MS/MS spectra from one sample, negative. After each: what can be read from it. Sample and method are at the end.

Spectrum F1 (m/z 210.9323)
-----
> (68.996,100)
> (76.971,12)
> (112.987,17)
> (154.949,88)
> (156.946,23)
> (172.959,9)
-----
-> Reads as inorganic or metal-containing ion. Estimated probability 0.80. Retention time: 505 s. CE 53.

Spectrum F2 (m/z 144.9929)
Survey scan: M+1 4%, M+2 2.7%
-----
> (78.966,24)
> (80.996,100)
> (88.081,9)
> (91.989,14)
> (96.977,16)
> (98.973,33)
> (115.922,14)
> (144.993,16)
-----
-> Reads as inorganic or metal-containing ion. This scan alone may not settle the call. Estimated probability 0.78. Retention time: 467 s. CE 53.

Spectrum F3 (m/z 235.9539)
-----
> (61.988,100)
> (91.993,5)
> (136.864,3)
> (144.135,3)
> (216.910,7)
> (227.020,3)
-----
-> Candidate ion formulas, none certain: C5H3ClN3O4S- 0.11. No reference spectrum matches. Retention time: 499 s. CE 53.

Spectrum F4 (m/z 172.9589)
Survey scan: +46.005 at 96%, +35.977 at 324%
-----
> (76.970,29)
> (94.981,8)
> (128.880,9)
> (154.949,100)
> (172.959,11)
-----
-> Reads as inorganic or metal-containing ion. Estimated probability 0.80. Retention time: 470 s. CE 53.

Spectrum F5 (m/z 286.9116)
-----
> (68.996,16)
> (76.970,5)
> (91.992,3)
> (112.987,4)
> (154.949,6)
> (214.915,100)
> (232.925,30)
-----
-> Reads as inorganic or metal-containing ion. Estimated probability 0.80. Retention time: 467 s. CE 53.

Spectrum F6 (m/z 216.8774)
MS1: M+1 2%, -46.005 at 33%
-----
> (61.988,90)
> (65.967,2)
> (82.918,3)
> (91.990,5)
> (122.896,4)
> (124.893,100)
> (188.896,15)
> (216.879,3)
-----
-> Reads as inorganic or metal-containing ion. Estimated probability 0.80. Retention time: 499 s. CE 53.

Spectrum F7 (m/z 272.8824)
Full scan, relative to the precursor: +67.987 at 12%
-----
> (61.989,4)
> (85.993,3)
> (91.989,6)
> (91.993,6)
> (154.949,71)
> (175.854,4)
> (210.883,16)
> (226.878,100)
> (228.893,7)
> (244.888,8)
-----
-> Reads as inorganic or metal-containing ion. Estimated probability 0.80. Retention time: 477 s. CE 53.

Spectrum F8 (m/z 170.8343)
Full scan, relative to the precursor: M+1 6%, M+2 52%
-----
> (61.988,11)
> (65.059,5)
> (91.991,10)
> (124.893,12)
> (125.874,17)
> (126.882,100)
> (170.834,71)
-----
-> Reads as inorganic or metal-containing ion. Estimated probability 0.80. Retention time: 473 s. CE 53.

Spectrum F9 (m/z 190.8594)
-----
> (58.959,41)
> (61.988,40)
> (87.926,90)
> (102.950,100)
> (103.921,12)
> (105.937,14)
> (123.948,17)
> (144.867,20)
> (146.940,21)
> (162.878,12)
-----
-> Reads as inorganic or metal-containing ion. Estimated probability 0.80. The spectrum may be mixed. Retention time: 464 s. CE 53.

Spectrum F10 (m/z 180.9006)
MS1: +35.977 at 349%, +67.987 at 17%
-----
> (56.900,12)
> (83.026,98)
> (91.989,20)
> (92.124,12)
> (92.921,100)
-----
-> Reads as inorganic or metal-containing ion. This scan alone may not settle the call. Estimated probability 0.78. Retention time: 502 s. CE 53.

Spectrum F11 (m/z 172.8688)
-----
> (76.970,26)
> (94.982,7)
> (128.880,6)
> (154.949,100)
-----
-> Reads as inorganic or metal-containing ion. Estimated probability 0.80. The spectrum may be mixed. Retention time: 473 s. CE 53.

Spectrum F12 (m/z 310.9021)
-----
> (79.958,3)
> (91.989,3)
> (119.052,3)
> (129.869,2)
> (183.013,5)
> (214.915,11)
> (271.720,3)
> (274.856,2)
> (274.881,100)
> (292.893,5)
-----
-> Reads as inorganic or metal-containing ion. Estimated probability 0.80. Retention time: 480 s. CE 53.

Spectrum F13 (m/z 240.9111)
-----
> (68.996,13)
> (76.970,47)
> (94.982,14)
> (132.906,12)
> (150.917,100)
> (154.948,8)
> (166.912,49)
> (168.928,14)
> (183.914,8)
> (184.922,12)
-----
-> Reads as inorganic or metal-containing ion. Estimated probability 0.80. Retention time: 473 s. CE 53.

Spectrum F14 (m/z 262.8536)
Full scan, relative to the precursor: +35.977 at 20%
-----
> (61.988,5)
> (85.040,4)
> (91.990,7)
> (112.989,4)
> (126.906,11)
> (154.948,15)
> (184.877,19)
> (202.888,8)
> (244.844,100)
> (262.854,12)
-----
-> Reads as inorganic or metal-containing ion. Estimated probability 0.80. Retention time: 499 s. CE 53.

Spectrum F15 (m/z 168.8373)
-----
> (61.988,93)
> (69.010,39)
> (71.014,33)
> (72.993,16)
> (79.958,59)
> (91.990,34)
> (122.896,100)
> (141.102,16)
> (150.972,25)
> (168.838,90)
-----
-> Formula: undetermined. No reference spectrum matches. Retention time: 470 s. CE 53.

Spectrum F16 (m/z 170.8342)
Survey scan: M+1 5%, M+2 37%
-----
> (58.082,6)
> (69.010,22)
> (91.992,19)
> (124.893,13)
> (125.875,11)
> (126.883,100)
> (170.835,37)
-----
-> Reads as inorganic or metal-containing ion. Estimated probability 0.80. Retention time: 499 s. CE 53.

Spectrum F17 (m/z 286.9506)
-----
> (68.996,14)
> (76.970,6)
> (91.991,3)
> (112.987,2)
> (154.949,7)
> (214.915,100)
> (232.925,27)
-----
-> Reads as inorganic or metal-containing ion. Estimated probability 0.80. The spectrum may be mixed. Retention time: 503 s. CE 53.

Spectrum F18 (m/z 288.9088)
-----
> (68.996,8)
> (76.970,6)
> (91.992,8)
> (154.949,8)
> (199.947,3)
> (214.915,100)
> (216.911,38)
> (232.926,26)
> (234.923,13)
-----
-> Reads as inorganic or metal-containing ion. Estimated probability 0.80. Retention time: 505 s. CE 53.

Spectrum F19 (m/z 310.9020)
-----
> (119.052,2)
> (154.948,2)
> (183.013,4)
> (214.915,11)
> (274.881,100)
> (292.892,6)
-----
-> Reads as inorganic or metal-containing ion. Estimated probability 0.80. Retention time: 505 s. CE 53.

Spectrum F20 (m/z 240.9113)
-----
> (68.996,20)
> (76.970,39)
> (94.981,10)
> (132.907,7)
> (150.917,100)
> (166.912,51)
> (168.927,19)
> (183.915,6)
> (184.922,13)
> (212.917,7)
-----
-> Reads as inorganic or metal-containing ion. Estimated probability 0.80. Retention time: 499 s. CE 53.

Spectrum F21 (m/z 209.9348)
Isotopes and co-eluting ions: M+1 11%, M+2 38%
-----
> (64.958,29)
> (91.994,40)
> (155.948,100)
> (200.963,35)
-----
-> Reads as inorganic or metal-containing ion. Estimated probability 0.65. Retention time: 483 s. CE 53.

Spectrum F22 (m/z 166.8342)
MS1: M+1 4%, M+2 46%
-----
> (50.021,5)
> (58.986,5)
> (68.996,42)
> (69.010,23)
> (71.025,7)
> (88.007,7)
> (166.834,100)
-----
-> Formula: undetermined. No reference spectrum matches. Retention time: 489 s. CE 53.

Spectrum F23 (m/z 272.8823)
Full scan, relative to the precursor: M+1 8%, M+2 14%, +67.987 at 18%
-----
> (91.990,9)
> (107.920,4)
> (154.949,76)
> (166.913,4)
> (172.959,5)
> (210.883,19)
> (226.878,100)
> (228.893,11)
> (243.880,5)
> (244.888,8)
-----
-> Reads as inorganic or metal-containing ion. Estimated probability 0.80. Retention time: 502 s. CE 53.

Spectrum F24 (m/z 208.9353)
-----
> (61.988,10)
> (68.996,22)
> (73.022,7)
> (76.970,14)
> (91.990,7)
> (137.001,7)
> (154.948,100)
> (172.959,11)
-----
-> Reads as inorganic or metal-containing ion. Estimated probability 0.80. Retention time: 470 s. CE 53.

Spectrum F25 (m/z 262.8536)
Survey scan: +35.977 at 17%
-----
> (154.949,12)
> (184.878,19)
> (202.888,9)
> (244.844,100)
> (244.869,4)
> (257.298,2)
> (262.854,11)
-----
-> Reads as inorganic or metal-containing ion. Estimated probability 0.80. Retention time: 473 s. CE 53.

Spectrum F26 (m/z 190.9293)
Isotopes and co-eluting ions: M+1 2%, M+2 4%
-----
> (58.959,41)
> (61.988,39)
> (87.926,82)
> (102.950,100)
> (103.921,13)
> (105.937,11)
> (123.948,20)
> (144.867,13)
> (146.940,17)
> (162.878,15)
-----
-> Reads as inorganic or metal-containing ion. Estimated probability 0.80. Retention time: 495 s. CE 53.

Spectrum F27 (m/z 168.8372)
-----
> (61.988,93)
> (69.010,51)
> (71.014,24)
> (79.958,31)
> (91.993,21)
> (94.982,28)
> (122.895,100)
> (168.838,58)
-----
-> Formula: undetermined. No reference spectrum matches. The spectrum may be mixed. Retention time: 496 s. CE 53.

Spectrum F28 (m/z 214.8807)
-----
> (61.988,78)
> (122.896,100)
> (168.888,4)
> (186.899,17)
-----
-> Reads as inorganic or metal-containing ion. Estimated probability 0.80. Retention time: 502 s. CE 53.

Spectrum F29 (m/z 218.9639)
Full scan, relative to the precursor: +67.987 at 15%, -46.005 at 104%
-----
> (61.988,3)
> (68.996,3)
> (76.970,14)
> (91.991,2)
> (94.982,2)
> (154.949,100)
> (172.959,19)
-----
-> Tentative composition C3H7O7S2-. Estimated probability 0.79. Retention time: 470 s. CE 53.
Peaks: 172.959 = C2H5O5S2- | 154.949 = C2H3O4S2- | 76.970 = CHO2S-

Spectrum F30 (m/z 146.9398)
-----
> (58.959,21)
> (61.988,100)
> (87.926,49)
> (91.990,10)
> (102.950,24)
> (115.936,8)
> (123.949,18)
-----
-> Reads as inorganic or metal-containing ion. Estimated probability 0.80. Retention time: 509 s. CE 53.

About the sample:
Instrument: Thermo Q Exactive Orbitrap
Run details: run type: blank
Dataset: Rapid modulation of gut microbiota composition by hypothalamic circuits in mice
